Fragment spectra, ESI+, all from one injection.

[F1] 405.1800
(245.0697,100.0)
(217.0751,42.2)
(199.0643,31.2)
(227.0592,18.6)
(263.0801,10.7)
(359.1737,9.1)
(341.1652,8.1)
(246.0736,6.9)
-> Tentative formulas, best first: C16H29N4O6S+ (98% of fragment height). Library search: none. tR 1.0 min.

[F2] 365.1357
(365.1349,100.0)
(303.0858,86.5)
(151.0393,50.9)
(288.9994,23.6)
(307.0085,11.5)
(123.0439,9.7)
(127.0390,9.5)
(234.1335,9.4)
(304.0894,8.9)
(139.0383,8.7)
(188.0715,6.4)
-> Ion formula probably C20H22NaO5+. A better scan would help confirm this. tR 1.0 min.

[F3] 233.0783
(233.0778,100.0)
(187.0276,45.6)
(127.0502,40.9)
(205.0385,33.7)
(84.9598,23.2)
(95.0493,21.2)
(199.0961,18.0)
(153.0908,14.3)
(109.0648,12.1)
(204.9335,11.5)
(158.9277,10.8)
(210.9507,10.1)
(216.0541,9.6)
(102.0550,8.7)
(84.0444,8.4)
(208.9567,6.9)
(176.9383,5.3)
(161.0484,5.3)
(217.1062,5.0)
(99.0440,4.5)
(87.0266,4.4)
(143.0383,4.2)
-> Ion formula probably C11H14NaO4+. A better scan would help confirm this. Some main peaks are unassigned, so the spectrum may be mixed. tR 1.1 min.

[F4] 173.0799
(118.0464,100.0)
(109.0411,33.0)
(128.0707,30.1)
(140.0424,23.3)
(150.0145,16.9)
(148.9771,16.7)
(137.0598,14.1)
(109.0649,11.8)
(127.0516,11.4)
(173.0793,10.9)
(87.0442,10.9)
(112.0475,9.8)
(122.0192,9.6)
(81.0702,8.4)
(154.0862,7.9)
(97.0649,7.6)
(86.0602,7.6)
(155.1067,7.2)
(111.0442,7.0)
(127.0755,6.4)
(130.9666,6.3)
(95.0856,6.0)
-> Ion formula probably C8H13O4+. A better scan would help confirm this. Some main peaks are unassigned, so the spectrum may be mixed. tR 1.0 min.

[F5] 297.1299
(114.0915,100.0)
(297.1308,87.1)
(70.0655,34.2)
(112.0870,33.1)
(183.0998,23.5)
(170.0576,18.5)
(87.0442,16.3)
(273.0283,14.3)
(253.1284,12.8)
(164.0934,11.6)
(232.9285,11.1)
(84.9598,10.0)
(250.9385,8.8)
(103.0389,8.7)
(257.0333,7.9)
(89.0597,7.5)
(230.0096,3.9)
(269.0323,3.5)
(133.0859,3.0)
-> By mass alone: 103.0389 C4H7O3+, 89.0597 C4H9O2+, 87.0442 C4H7O2+, 70.0655 C4H8N+. Commonly read as 70.0655 (proline immonium), though other structures fit. No formula scored well. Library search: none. tR 1.1 min.

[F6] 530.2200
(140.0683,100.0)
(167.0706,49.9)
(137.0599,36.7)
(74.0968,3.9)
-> Ion formula probably C24H36NO12+. A better scan would help confirm this. Some main peaks are unassigned, so the spectrum may be mixed. tR 1.0 min.

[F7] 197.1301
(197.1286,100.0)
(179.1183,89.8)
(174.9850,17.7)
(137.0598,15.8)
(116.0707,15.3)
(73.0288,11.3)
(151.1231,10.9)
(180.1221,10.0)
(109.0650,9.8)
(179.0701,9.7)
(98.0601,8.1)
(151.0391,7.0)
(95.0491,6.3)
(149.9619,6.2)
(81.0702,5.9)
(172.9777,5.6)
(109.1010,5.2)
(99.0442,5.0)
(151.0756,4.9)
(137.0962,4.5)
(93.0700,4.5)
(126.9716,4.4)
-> By mass alone: 151.1231 C9H15N2+, 116.0707 C5H10NO2+, 109.1010 C8H13+, 109.0650 C7H9O+, 99.0442 C5H7O2+, 81.0702 C6H9+, 73.0288 C3H5O2+. No formula scored well. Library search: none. tR 1.0 min.

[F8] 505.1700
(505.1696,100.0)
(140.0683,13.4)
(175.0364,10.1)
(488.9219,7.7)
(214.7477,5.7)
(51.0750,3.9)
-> Ion formula probably C23H30NaO11+. A better scan would help confirm this. tR 1.0 min.

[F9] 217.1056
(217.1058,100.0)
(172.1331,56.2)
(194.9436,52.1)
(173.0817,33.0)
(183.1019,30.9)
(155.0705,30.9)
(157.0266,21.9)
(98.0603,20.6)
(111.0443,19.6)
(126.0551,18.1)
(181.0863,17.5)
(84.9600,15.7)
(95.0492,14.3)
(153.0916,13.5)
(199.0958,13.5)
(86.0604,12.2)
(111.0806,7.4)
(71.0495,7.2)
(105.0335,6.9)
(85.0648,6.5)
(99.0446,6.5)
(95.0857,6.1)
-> Ion formula probably C9H14N4NaO+. A better scan would help confirm this. tR 1.1 min.

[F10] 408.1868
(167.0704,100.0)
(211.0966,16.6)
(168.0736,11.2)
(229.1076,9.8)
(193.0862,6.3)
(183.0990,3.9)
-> Tentatively COc1cc(CC(O)CO)cc(OC)c1OC1OC(CO)C(O)C(O)C1O or a related isomer (C17H26O10, [M+NH4]+). Confidence 0.53. tR 1.0 min.
Possible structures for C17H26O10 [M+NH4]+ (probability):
  COc1cc(CC(O)CO)cc(OC)c1OC1OC(CO)C(O)C(O)C1O: 0.53
  Todatriol glucoside, COc1cc(CC(O)COC2OC(CO)C(O)C(O)C2O)cc(O)c1OC: 0.10
  COc1cc(CC(O)COC2OC(CO)C(O)C(O)C2O)cc(OC)c1O: 0.06
  not listed: 0.31
Peaks:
  229.1076 C11H17O5+
  211.0966 C11H15O4+
  193.0862 C11H13O3+
  167.0704 C9H11O3+

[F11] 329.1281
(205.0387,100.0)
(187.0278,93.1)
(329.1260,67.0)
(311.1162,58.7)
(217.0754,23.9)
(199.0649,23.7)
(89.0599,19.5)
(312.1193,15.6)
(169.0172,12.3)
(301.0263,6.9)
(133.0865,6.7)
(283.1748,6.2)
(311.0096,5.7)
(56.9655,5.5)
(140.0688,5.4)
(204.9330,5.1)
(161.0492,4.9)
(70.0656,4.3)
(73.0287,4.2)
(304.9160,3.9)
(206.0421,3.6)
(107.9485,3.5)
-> By mass alone: 133.0865 C6H13O3+, 89.0599 C4H9O2+. Commonly read as 89.0599 (polyethylene glycol unit), though other structures fit. Tentative formulas, best first: C13H21N4O4S+ (74% of fragment height). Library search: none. tR 1.0 min.

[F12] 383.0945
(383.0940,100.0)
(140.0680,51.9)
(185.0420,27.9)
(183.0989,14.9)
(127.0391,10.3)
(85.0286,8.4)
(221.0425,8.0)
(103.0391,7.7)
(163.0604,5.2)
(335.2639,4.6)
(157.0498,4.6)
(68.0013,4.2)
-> Ion C15H20NaO10+, likely [M+Na]+ of C15H20O10; structure open. Confidence 0.95. tR 1.1 min.
Possible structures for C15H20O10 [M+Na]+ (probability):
  Glucosyringic acid, COc1cc(C(=O)O)cc(OC)c1OC1OC(CO)C(O)C(O)C1O: 0.06
  Benzoic acid + 1O, 2MeO, O-Hex, COc1cc(C(=O)OC2OC(CO)C(O)C(O)C2O)cc(OC)c1O: 0.04
  not listed: 0.90
Peaks:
  383.0940 C15H20NaO10+ (precursor)
  221.0425 C9H10NaO5+
  185.0420 C6H10NaO5+
  183.0989 C8H16NaO3+
  163.0604 C6H11O5+
  157.0498 C7H9O4+
  127.0391 C6H7O3+
  103.0391 C4H7O3+
  85.0286 C4H5O2+

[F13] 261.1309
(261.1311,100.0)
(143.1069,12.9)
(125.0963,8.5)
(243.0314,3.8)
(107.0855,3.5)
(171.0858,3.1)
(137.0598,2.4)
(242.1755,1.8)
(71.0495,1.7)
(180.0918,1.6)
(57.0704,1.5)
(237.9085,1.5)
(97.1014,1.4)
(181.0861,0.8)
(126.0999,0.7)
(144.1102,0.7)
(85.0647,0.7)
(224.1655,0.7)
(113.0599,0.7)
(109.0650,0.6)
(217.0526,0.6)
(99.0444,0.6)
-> Likely pentaethylene glycol, OCCOCCOCCOCCOCCO (C10H22O6, [M+Na]+). Class: Organooxygen compounds. Another ion of the same compound would help confirm this. Confidence 0.73. tR 1.0 min.
Peaks:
  261.1311 C10H22NaO6+ (precursor)
  143.1069 C8H15O2+
  137.0598 C8H9O2+
  125.0963 C8H13O+
  113.0599 C6H9O2+
  109.0650 C7H9O+
  107.0855 C8H11+
  99.0444 C5H7O2+
  97.1014 C7H13+
  85.0647 C5H9O+
  71.0495 C4H7O+
  57.0704 C4H9+

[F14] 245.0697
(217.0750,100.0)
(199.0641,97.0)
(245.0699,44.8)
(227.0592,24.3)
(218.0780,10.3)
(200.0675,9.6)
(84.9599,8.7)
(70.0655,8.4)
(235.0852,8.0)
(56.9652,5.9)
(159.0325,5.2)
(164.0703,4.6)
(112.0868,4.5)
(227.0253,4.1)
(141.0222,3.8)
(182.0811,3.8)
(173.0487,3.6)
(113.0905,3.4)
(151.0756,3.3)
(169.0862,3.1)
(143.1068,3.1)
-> Reads as metal adduct ion. Confidence 0.85. tR 1.0 min.

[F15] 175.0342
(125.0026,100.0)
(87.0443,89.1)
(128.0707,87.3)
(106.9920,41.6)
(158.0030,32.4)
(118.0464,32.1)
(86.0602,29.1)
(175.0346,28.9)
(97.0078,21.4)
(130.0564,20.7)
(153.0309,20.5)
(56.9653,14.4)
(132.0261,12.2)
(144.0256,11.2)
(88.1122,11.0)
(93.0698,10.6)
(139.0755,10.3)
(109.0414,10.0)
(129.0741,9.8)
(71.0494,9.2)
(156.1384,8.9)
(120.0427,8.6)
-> No formula scored well. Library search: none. tR 1.0 min.

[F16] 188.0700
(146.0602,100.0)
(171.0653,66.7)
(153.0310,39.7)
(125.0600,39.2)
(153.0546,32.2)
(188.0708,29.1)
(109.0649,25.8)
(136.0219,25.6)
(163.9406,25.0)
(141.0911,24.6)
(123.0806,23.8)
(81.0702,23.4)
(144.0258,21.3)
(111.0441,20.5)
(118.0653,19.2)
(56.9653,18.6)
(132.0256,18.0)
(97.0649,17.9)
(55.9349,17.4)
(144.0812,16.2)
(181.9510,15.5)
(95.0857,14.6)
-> Ion formula probably C11H10NO2+. Some main peaks are unassigned, so the spectrum may be mixed. tR 1.0 min.

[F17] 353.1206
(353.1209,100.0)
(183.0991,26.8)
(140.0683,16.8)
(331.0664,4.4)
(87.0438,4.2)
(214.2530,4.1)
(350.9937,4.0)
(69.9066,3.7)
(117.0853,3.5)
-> Ion formula probably C15H22NaO8+. A better scan would help confirm this. tR 1.0 min.

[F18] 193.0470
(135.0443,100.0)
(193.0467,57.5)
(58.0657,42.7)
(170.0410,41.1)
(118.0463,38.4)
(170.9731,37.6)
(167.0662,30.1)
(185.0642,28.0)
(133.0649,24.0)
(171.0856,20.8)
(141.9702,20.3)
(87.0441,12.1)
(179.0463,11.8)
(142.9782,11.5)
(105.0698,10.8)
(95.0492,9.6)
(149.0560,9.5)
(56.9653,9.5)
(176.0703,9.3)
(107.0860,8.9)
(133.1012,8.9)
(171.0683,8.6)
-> Ion formula C8H10NaO4+; adduct and structure open. Another ion of the same compound would help confirm this. tR 1.0 min.

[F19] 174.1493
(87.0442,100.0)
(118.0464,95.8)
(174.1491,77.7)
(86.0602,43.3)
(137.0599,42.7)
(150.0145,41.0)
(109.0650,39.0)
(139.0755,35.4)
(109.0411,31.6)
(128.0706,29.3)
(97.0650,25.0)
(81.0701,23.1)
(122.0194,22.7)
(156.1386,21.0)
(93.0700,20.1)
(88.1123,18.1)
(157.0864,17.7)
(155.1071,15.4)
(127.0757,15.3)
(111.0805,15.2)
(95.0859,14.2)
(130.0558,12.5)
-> Ion C9H20NO2+, likely [M+H]+ of C9H19NO2; structure open. Some main peaks are unassigned, so the spectrum may be mixed. tR 1.1 min.

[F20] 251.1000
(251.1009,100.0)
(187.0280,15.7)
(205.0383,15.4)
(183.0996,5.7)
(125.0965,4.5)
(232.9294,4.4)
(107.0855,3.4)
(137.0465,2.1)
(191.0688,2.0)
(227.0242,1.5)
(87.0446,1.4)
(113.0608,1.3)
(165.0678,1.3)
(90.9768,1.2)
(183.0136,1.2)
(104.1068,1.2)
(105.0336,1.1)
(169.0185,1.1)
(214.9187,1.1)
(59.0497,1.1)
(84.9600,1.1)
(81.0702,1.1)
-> Ion formula C10H16N2NaO4+; adduct and structure open. Another ion of the same compound would help confirm this. tR 1.0 min.

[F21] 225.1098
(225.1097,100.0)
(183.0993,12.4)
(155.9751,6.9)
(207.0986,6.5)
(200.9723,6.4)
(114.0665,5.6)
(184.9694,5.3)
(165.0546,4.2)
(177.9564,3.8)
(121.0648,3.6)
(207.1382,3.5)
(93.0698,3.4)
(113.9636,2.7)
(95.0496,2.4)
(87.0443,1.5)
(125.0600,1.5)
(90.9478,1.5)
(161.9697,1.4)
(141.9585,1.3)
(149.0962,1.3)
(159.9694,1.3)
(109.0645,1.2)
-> Ion formula probably C10H18NaO4+. A better scan would help confirm this. tR 1.1 min.

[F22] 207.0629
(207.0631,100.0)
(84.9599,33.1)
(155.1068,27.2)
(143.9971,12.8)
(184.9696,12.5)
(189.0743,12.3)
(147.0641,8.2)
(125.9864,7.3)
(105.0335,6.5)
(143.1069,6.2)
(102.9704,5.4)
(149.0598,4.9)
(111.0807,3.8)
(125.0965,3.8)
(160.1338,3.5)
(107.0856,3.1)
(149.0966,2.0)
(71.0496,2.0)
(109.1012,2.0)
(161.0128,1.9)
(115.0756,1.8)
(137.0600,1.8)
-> Ion formula C9H12NaO4+; adduct and structure open. Another ion of the same compound would help confirm this. tR 1.1 min.

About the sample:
Sample origin: Homo sapiens
MS platform: Q Exactive
Method: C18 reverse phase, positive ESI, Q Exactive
Material: colostrum
Extract: ethanol-water (9:1)
Accession: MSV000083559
